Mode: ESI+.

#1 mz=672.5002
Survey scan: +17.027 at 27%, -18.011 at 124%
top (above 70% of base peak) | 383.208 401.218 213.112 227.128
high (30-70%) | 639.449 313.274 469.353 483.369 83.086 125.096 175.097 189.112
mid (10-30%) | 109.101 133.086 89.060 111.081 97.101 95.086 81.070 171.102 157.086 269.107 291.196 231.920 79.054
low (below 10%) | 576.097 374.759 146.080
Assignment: Fragments with one fitting formula: 171.102 C9H15O3+, 157.086 C8H13O3+, 133.086 C6H13O3+, 125.096 C8H13O+, 111.081 C7H11O+, 109.101 C8H13+, 97.101 C7H13+, 95.086 C7H11+, 89.060 C4H9O2+, 83.086 C6H11+, 81.070 C6H9+, 79.054 C6H7+. Commonly read as 133.086 (polyethylene glycol unit), 89.060 (polyethylene glycol unit), though other structures fit. Eluted at 3.3 min. Collision energy 35.

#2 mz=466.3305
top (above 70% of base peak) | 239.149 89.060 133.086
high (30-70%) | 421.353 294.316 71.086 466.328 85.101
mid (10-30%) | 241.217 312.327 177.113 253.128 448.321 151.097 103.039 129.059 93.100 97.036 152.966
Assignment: Ion formula probably C23H49NO6P+. A better scan would help confirm this. Estimated probability 0.87. Eluted at 3.2 min. Collision energy 35.
Peaks:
- 71.086 = C5H11+
- 85.101 = C6H13+
- 103.039 = C4H7O3+
- 241.217 = C15H29O2+
- 294.316 = C20H40N+
- 312.327 = C20H42NO+
- 466.328 = C23H49NO6P+ (precursor)

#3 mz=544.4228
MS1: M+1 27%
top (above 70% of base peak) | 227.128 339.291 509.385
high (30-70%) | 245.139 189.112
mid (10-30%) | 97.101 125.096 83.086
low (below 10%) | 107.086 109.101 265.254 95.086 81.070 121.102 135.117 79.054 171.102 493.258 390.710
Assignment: Ion formula probably C30H58NO7+. Eluted at 3.2 min. Collision energy 35.
Peaks:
- 81.070 = C6H9+
- 83.086 = C6H11+
- 95.086 = C7H11+
- 97.101 = C7H13+
- 107.086 = C8H11+
- 109.101 = C8H13+
- 125.096 = C8H13O+
- 189.112 = C9H17O4+
- 227.128 = C12H19O4+
- 245.139 = C12H21O5+
- 265.254 = C18H33O+
- 339.291 = C21H39O3+
- 509.385 = C30H53O6+ loss of H2O + NH3

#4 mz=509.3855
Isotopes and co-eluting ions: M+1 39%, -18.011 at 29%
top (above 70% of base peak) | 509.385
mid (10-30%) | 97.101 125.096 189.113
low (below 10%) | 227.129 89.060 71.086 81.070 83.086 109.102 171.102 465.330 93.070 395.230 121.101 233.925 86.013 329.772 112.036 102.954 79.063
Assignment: Tentative formulas, best first: C30H53O6+ (68% of fragment height). The first would be C30H52O6 as [M+H]+. Assuming C30H53O6+: peaks explained: 227.129 C12H19O4+, 189.113 C9H17O4+, 171.102 C9H15O3+, 125.096 C8H13O+, 109.102 C8H13+, 97.101 C7H13+, 93.070 C7H9+, 83.086 C6H11+, 81.070 C6H9+, 71.086 C5H11+. Eluted at 3.2 min. Collision energy 35.

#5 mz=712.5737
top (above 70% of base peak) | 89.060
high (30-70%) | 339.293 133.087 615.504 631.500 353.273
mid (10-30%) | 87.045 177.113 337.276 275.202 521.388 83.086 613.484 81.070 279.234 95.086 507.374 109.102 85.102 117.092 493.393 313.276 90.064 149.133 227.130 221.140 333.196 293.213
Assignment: Ion formula probably C41H78NO8+. A better scan would help confirm this. Estimated probability 0.74. The spectrum may be mixed. Eluted at 3.2 min. Collision energy 35.
Peaks:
- 81.070 = C6H9+
- 83.086 = C6H11+
- 85.102 = C6H13+
- 87.045 = C4H7O2+
- 95.086 = C7H11+
- 109.102 = C8H13+
- 117.092 = C6H13O2+
- 149.133 = C11H17+
- 293.213 = C21H27N+•
- 313.276 = C22H35N+•
- 337.276 = C24H35N+•
- 339.293 = C24H37N+•
- 613.484 = C39H65O5+ loss of C2H13NO3

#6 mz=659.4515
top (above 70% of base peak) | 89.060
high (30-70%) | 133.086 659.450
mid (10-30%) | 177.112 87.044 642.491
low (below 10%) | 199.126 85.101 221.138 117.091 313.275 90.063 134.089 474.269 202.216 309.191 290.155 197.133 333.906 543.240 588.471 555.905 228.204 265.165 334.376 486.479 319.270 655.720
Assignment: Fragments with one fitting formula: 133.086 C6H13O3+, 117.091 C6H13O2+, 89.060 C4H9O2+, 87.044 C4H7O2+, 85.101 C6H13+. Commonly read as 133.086 (polyethylene glycol unit), 89.060 (polyethylene glycol unit), though other structures fit. The spectrum may be mixed. Eluted at 3.3 min. Collision energy 35.

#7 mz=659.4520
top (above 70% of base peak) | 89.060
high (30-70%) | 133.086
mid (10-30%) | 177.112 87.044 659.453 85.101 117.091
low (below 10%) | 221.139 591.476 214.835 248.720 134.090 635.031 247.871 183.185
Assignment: Ion formula probably C39H63O8+. This spectrum alone may not be enough to confirm it. Estimated probability 0.53. Eluted at 3.2 min. Collision energy 35.
Peaks:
- 85.101 = C6H13+
- 87.044 = C4H7O2+
- 117.091 = C6H13O2+
- 659.453 = C39H63O8+ (precursor)
Chance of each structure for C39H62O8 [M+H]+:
- 0.26 C=CC=CCCC1OC2CCC3(C)OC4C(O)CC5(C)OC(CCC=C(C)C(C)=CCO)C(C)CC5OC4CC3OC2CCC1(C)O
- 0.74 other

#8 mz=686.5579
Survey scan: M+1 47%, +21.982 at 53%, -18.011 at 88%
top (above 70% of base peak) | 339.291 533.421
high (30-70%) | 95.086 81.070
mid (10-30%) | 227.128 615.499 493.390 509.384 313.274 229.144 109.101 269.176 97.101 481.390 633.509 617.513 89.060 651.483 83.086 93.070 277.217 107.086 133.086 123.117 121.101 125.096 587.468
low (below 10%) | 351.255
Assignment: Ion formula probably C39H76NO8+. Eluted at 3.3 min. Collision energy 35.
Peaks:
- 81.070 = C6H9+
- 83.086 = C6H11+
- 93.070 = C7H9+
- 95.086 = C7H11+
- 97.101 = C7H13+
- 107.086 = C8H11+
- 109.101 = C8H13+
- 123.117 = C9H15+
- 125.096 = C8H13O+
- 227.128 = C12H19O4+
- 229.144 = C12H21O4+
- 269.176 = C15H25O4+
- 277.217 = C18H29O2+
- 313.274 = C19H37O3+
- 339.291 = C21H39O3+
- 351.255 = C21H35O4+
- 481.390 = C29H53O5+
- 587.468 = C37H63O5+ loss of C2H13NO3
- 615.499 = C39H67O5+ loss of H9NO3
- 633.509 = C39H69O6+ loss of 2 H2O + NH3

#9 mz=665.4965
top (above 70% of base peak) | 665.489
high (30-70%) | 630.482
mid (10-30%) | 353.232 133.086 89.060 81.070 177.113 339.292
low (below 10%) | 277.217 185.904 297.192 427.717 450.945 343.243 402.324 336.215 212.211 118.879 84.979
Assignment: Fragments with one fitting formula: 133.086 C6H13O3+, 89.060 C4H9O2+, 81.070 C6H9+. Commonly read as 133.086 (polyethylene glycol unit), 89.060 (polyethylene glycol unit), though other structures fit. Tentative formulas, best first: C34H69N2O10+ (68% of fragment height). Eluted at 3.2 min. Collision energy 35.

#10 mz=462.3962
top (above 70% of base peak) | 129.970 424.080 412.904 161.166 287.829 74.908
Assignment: Ion formula probably C29H52NO3+. A better scan would help confirm this. Some main peaks are unassigned, so the spectrum may be mixed. Eluted at 3.2 min. Collision energy 35.

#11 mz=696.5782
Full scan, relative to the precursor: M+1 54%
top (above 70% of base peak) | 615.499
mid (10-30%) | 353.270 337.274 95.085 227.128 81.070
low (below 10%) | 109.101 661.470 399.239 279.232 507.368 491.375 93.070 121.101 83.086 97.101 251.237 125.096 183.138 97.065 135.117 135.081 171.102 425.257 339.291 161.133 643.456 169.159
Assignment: Ion C41H78NO7+, likely [M+NH4]+ of C41H74O7; structure open. Estimated probability 0.75. Eluted at 3.2 min. Collision energy 35.
Peaks:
- 81.070 = C6H9+
- 83.086 = C6H11+
- 93.070 = C7H9+
- 95.085 = C7H11+
- 97.101 = C7H13+
- 109.101 = C8H13+
- 125.096 = C8H13O+
- 227.128 = C12H19O4+
- 251.237 = C17H31O+
- 279.232 = C18H31O2+
- 337.274 = C21H37O3+
- 353.270 = C21H37O4+
- 399.239 = C21H35O7+
- 615.499 = C39H67O5+ loss of C2H11NO2

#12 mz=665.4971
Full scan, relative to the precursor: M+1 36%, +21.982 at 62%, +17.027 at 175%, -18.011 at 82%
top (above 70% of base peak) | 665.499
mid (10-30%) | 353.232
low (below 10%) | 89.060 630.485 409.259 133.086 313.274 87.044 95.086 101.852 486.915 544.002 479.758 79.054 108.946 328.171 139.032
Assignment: Ion C37H70NaO8+, likely [M+Na]+ of C37H70O8; structure open. Estimated probability 0.79. Eluted at 3.2 min. Collision energy 35.
Peaks:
- 79.054 = C6H7+
- 87.044 = C4H7O2+
- 95.086 = C7H11+
- 313.274 = C19H37O3+
- 353.232 = C20H33O5+
- 665.499 = C37H70NaO8+ (precursor)

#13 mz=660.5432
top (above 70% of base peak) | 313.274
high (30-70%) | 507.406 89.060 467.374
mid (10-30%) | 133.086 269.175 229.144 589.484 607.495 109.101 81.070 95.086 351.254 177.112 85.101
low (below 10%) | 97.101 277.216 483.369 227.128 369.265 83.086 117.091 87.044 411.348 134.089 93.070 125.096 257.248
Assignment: Ion C37H74NO8+, likely [M+NH4]+ of C37H70O8; structure open. This ion alone may not settle the call. Estimated probability 0.78. The spectrum may be mixed. Eluted at 3.2 min. Collision energy 35.
Peaks:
- 81.070 = C6H9+
- 83.086 = C6H11+
- 85.101 = C6H13+
- 87.044 = C4H7O2+
- 93.070 = C7H9+
- 95.086 = C7H11+
- 97.101 = C7H13+
- 109.101 = C8H13+
- 117.091 = C6H13O2+
- 125.096 = C8H13O+
- 227.128 = C12H19O4+
- 229.144 = C12H21O4+
- 257.248 = C16H33O2+
- 269.175 = C15H25O4+
- 277.216 = C18H29O2+
- 313.274 = C19H37O3+
- 351.254 = C21H35O4+
- 411.348 = C25H47O4+
- 589.484 = C37H65O5+ loss of H9NO3
- 607.495 = C37H67O6+ loss of 2 H2O + NH3

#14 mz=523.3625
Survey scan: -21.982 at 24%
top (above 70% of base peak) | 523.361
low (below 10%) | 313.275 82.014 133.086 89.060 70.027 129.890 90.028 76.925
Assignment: The ion is C28H52NaO7+. A better scan would help confirm this. Eluted at 3.2 min. Collision energy 35.

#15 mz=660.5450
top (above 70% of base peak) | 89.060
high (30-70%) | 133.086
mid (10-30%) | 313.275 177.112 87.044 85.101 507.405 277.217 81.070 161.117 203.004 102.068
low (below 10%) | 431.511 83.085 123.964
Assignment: Ion C37H74NO8+, likely [M+NH4]+ of C37H70O8; structure open. This ion alone may not settle the call. Estimated probability 0.73. The spectrum may be mixed. Eluted at 3.2 min. Collision energy 35.
Peaks:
- 81.070 = C6H9+
- 83.085 = C6H11+
- 85.101 = C6H13+
- 87.044 = C4H7O2+
- 161.117 = C8H17O3+
- 277.217 = C18H29O2+
- 313.275 = C19H37O3+

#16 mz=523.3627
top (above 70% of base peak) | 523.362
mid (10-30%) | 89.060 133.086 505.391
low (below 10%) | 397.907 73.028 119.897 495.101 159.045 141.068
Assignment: The ion is C28H52NaO7+. A better scan would help confirm this. Eluted at 3.2 min. Collision energy 35.

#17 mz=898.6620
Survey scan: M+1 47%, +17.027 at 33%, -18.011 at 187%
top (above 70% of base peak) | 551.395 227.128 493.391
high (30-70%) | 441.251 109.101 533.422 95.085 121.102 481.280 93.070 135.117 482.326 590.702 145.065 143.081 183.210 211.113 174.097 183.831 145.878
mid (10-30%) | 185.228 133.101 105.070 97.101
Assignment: Fragments with one fitting formula: 133.101 C10H13+, 109.101 C8H13+, 105.070 C8H9+, 97.101 C7H13+, 95.085 C7H11+, 93.070 C7H9+. Eluted at 3.2 min. Collision energy 35.

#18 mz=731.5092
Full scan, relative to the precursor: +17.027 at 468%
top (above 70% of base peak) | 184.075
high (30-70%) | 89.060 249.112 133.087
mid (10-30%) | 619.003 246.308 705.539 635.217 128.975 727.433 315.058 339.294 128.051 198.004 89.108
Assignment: Fragments with one fitting formula: 89.108 C4H13N2+, 89.060 C4H9O2+. Commonly read as 89.060 (polyethylene glycol unit), though other structures fit. Eluted at 3.3 min. Collision energy 35.

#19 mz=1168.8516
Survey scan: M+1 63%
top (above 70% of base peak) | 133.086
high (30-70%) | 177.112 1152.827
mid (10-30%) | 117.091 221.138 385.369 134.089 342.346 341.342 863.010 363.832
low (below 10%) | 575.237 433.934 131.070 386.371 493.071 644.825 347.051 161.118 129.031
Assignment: [M+NH4]+ of C58H118O21; a weak lead is CCCCCCCCCCCCCCCCCCOCCOCCOCCOCCOCCOCCOCCOCCOCCOCCOCCOCCOCCOCCOCCOCCOCCOCCOCCOCCO or something close to it. Estimated probability 0.51. Eluted at 3.2 min. Collision energy 35.
Peaks:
- 117.091 = C6H13O2+
- 131.070 = C6H11O3+
- 133.086 = C6H13O3+
- 161.118 = C8H17O3+
- 177.112 = C8H17O4+
- 221.138 = C10H21O5+
- 341.342 = C22H45O2+
- 385.369 = C24H49O3+
Chance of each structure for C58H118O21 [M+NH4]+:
- 0.33 CCCCCCCCCCCCCCCCCCOCCOCCOCCOCCOCCOCCOCCOCCOCCOCCOCCOCCOCCOCCOCCOCCOCCOCCOCCOCCO
- 0.67 other

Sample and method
Sample origin: Homo sapiens
MS platform: Obitrap ID-X Tribrid
Run details: clinical group: deceased body donor; time: 2-10 days (fresh, pre-placement); method: reversed-phase C18, positive ESI, lipidomics; decomposition stage: Fresh; material: tibial bone
Data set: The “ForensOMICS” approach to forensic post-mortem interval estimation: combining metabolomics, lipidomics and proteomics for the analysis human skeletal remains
